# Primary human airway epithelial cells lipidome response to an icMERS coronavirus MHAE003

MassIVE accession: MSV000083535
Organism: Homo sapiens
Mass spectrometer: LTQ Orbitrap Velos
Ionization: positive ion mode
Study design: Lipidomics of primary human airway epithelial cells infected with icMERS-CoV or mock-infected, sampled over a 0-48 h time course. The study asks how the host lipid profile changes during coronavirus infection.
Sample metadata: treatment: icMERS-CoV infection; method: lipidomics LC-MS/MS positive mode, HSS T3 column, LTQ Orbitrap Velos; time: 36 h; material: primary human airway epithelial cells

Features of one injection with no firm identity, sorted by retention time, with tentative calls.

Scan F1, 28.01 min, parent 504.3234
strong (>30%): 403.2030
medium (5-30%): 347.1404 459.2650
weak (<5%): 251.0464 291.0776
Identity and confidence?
Losses from the precursor: C2H7N to 459.2650. Candidate ion formulas, none certain: C29H47NO4P+ 0.12. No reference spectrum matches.

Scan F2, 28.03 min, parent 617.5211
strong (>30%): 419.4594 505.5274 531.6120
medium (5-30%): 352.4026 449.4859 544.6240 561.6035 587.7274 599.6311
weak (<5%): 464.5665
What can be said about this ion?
Likely inorganic or metal-containing ion. A better scan would help confirm this. Estimated probability 0.78.

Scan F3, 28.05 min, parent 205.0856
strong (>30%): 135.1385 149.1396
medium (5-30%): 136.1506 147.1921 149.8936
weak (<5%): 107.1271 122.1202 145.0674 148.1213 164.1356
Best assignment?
Best ion formula, uncertain: C12H13O3+. A better scan would help confirm this. Much of the strong signal is not assigned to this ion.
